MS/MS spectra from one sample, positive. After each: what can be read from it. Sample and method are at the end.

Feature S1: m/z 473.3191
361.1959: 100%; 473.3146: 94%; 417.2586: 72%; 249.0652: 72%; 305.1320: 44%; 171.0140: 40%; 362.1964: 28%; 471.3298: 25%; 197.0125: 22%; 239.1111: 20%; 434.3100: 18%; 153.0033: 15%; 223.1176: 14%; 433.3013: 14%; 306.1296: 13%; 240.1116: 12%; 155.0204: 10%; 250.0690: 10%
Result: Tentative composition C29H46O3P+. This scan alone may not settle the call. RT 500 s.

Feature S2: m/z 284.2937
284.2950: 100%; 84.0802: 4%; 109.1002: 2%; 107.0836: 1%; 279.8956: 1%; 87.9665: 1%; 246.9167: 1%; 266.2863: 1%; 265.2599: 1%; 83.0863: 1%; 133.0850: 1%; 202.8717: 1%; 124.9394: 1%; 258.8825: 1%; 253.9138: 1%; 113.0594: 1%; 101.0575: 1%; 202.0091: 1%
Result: Tentative composition C18H38NO+. RT 503 s.

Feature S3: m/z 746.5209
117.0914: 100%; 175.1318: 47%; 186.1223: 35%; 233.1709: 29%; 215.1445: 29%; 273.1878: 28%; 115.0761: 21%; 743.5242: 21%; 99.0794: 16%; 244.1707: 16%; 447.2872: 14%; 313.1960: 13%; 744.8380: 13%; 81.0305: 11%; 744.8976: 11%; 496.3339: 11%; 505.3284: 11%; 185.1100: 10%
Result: Fragments with one fitting formula: 117.0914 C6H13O2+, 115.0761 C6H11O2+. RT 504 s.

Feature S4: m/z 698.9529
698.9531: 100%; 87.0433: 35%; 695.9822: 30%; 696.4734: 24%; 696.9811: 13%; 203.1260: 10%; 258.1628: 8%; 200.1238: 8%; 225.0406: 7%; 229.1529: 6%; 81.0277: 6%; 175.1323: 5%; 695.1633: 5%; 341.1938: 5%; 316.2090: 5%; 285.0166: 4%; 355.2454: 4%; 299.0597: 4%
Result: Fragments with one fitting formula: 87.0433 C4H7O2+. RT 505 s.

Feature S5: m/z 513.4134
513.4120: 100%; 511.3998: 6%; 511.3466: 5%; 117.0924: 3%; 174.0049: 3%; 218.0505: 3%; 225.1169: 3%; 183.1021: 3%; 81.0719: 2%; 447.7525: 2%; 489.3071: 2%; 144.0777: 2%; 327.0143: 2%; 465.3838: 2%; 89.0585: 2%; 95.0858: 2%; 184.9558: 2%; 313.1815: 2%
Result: Fragments with one fitting formula: 95.0858 C7H11+. RT 510 s.

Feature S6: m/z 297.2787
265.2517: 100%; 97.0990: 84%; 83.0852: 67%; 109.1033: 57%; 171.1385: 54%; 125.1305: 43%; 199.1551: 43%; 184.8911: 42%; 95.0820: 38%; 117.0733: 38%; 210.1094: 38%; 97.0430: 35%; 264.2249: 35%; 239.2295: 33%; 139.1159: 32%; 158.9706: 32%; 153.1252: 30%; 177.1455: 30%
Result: Precursor loses CH4O to 265.2517. Fragments with one fitting formula: 171.1385 C10H19O2+, 83.0852 C6H11+. RT 513 s.

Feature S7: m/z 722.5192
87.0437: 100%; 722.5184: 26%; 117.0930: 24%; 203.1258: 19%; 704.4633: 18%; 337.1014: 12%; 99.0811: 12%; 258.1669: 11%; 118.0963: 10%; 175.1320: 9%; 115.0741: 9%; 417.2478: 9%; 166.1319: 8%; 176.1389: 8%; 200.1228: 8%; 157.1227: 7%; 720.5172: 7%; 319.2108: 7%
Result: Fragments with one fitting formula: 157.1227 C9H17O2+, 99.0811 C6H11O+, 87.0437 C4H7O2+. RT 515 s.

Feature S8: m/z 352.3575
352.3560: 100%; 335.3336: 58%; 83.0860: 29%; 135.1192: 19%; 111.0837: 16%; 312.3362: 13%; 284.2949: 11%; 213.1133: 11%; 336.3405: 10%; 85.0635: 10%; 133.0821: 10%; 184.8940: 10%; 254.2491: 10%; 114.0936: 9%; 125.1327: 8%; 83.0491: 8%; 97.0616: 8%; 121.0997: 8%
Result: Tentative composition C23H46NO+. RT 516 s.

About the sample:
Acquired on: maXis
Run details: run type: blank
Data set: Danone fermentation study
Tags: fecal, fermentation, fermented foods
MassIVE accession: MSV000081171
